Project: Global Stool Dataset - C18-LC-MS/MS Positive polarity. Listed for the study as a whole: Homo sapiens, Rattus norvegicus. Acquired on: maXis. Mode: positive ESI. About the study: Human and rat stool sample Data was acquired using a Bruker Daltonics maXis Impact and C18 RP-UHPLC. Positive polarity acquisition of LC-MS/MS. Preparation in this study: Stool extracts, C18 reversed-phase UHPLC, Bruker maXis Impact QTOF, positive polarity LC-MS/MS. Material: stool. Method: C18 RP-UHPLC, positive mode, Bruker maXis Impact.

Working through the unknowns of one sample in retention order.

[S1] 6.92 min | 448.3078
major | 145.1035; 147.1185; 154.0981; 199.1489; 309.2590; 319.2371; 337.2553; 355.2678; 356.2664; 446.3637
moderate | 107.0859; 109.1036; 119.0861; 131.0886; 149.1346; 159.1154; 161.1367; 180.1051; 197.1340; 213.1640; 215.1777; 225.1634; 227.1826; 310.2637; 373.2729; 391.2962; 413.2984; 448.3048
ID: Ion formula C26H42NO5+; adduct and structure open. A better scan would help confirm this.

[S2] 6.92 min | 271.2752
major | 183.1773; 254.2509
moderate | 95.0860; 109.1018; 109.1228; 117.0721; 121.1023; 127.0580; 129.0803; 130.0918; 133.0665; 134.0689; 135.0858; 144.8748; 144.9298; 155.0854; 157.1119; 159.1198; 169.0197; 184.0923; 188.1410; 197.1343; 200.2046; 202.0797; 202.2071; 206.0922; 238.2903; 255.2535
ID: Best ion formula, uncertain: C16H35N2O+. Some main peaks are unassigned, so the spectrum may be mixed.

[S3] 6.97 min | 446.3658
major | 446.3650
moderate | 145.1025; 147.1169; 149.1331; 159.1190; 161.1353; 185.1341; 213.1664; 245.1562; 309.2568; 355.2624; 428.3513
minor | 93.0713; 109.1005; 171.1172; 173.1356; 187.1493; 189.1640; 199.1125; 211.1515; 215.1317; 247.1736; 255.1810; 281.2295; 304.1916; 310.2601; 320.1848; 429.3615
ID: Best ion formula, uncertain: C28H48NO3+.

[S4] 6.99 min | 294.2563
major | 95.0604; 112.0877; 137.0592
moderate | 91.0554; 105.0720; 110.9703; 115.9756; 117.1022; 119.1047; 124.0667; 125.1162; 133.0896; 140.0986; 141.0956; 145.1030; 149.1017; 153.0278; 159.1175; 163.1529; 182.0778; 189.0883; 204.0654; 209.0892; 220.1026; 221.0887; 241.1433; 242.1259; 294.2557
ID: Best ion formula, uncertain: C17H32N3O+. Some main peaks are unassigned, so the spectrum may be mixed.

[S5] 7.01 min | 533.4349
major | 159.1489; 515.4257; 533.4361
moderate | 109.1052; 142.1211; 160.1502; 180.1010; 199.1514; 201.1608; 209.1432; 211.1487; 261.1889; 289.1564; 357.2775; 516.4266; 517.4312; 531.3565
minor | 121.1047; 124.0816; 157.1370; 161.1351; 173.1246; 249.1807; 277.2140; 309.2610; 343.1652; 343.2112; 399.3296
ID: Best ion formula, uncertain: C32H57N2O4+.

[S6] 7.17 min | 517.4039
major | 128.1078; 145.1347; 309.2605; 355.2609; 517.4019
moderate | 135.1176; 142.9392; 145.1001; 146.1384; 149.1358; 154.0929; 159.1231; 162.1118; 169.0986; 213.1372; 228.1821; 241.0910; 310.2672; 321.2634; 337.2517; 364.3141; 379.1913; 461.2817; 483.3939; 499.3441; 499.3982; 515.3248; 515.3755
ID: Best ion formula, uncertain: C31H53N2O4+.

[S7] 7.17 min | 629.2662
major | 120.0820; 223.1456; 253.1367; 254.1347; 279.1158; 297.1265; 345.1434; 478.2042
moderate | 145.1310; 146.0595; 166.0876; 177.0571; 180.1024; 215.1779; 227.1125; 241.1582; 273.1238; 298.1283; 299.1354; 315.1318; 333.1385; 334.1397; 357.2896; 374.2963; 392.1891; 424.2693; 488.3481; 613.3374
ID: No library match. No confident formula. Small ions: 166.0876 C9H12NO2+, 120.0820 C8H10N+.

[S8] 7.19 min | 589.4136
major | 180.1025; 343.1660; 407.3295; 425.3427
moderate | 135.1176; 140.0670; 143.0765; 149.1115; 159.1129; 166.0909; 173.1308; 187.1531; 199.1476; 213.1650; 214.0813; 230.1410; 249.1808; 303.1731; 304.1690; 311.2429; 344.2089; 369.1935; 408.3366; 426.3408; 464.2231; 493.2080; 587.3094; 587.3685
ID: Ion formula C35H57O7+; adduct and structure open. Another ion of the same compound would help confirm this. Some main peaks are unassigned, so the spectrum may be mixed.

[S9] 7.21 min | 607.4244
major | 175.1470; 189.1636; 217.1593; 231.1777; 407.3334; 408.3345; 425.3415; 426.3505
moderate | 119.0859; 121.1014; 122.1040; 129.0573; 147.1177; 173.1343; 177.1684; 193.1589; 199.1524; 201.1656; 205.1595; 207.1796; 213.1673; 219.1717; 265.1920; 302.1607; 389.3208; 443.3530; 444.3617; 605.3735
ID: Ion C35H59O8+, likely [M+H]+ of C35H58O8; structure open.

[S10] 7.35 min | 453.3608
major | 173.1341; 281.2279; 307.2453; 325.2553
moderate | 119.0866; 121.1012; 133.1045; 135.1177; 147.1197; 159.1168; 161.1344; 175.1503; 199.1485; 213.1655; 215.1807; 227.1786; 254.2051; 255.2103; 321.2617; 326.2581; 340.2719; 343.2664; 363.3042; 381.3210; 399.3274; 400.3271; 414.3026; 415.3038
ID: Ion formula C27H49O5+; adduct and structure open. Some main peaks are unassigned, so the spectrum may be mixed.

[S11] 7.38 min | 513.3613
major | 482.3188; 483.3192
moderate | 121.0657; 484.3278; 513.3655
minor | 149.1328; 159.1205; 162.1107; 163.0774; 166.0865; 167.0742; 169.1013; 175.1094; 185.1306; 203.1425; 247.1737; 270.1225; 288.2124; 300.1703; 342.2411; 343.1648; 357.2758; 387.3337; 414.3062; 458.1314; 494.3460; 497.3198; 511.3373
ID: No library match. No confident formula. Mass differences fit CH5N to 482.3188. Small ions: 121.0657 C8H9O+.

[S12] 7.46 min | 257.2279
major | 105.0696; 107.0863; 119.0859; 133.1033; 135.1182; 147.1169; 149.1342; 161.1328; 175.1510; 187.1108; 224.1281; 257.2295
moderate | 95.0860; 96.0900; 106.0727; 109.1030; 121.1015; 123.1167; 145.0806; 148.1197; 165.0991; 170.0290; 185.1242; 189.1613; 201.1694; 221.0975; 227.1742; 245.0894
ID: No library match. Formula candidates: C19H29+ (45% of fragment height). Small ions: 161.1328 C12H17+, 147.1169 C11H15+, 135.1182 C10H15+, 123.1167 C9H15+, 121.1015 C9H13+, 119.0859 C9H11+, 107.0863 C8H11+, 105.0696 C8H9+, 95.0860 C7H11+.

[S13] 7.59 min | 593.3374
major | 180.1028 [C10H14NO2+]; 303.1692; 343.1665 [C19H23N2O4+]
moderate | 124.0757 [C7H10NO+]; 181.1055; 187.1449 [C9H19N2O2+]; 193.9184; 205.0983 [C11H13N2O2+]; 218.0871; 249.1764; 281.1996; 300.1563 [C13H22N3O5+]; 301.2159; 304.1719; 328.2885; 335.2204 [C15H31N2O6+]; 337.2560; 344.1754 [C22H22N3O+]; 413.2381 [C28H31NO2+•]; 466.2489 [C30H32N3O2+]; 468.2499 [C26H34N3O5+]; 493.2072; 529.2211; 531.1353; 541.3311; 555.2590; 591.3147; 591.3854
ID: Ion C33H45N4O6+, likely [M+H]+ of C33H44N4O6; structure open.
Chance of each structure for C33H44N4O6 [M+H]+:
  Urobilinogen, CCC1=C(C)C(Cc2[nH]c(Cc3[nH]c(CC4NC(=O)C(C)=C4CC)c(C)c3CCC(=O)O)c(CCC(=O)O)c2C)NC1=O 47%
  CCC1=C(C)C(Cc2[nH]c(Cc3[nH]c(C=C4NC(=O)C(C)C4CC)c(C)c3CCC(=O)O)c(CCC(=O)O)c2C)NC1=O 4%
  none of these 49%

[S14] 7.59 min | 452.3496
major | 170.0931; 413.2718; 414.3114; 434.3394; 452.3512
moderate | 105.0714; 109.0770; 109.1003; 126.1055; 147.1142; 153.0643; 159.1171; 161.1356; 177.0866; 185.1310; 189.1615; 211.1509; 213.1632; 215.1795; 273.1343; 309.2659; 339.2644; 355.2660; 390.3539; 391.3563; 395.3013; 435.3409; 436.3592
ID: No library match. Formula candidates: C25H46N3O4+ (50% of fragment height). Mass differences fit H2O to 434.3394. Small ions: 159.1171 C12H15+, 109.0770 C6H9N2+.

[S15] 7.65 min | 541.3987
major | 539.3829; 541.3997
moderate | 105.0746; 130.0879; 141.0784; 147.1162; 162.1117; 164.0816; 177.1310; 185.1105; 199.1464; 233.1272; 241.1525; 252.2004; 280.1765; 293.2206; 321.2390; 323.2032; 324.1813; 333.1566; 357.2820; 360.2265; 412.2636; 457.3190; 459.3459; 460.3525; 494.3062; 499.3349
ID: Best ion formula, uncertain: C31H54N2NaO4+. Another ion of the same compound would help confirm this.

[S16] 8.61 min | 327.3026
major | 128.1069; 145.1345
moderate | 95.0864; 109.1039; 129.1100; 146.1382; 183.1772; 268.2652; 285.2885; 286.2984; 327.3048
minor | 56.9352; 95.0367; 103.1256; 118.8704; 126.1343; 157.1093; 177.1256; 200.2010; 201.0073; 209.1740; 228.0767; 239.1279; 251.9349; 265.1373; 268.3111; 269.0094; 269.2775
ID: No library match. Formula candidates: C19H39N2O2+ (48% of fragment height). If right, neutral C19H38N2O2, [M+H]+. If C19H39N2O2+: fragment formulas: 268.2652 C17H34NO+, 145.1345 C7H17N2O+, 128.1069 C7H14NO+, 95.0864 C7H11+.

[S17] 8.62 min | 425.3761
major | 128.1078 [C7H14NO+]; 145.1335 [C7H17N2O+]
moderate | 105.0718; 107.0852 [C8H11+]; 121.1000; 135.1215; 145.0999; 146.1369; 155.0803; 159.1160; 161.0977 [C11H13O+]; 187.1534; 189.1237 [C8H17N2O3+]; 228.9782; 343.0588; 348.3279 [C23H42NO+]; 349.3300; 355.1399; 357.2332; 359.2632; 365.3565; 407.3658 [C25H47N2O2+]; 408.3733
minor | 136.9170; 148.0573; 151.1157; 229.0534; 366.3506
ID: Best ion formula, uncertain: C25H49N2O3+.

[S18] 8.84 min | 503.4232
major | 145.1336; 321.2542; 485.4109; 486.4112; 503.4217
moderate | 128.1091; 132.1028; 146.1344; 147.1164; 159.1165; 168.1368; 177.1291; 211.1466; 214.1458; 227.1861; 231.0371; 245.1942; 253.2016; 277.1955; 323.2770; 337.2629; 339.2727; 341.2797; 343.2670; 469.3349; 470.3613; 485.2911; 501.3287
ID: Best ion formula, uncertain: C31H55N2O3+.

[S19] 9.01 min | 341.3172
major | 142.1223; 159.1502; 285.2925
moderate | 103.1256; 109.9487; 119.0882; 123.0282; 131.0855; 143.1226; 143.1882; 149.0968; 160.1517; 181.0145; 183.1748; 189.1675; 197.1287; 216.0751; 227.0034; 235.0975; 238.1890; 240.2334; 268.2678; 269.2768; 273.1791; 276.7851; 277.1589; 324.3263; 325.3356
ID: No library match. Formula candidates: C20H41N2O2+ (43% of fragment height). Small ions: 159.1502 C8H19N2O+, 131.0855 C10H11+.
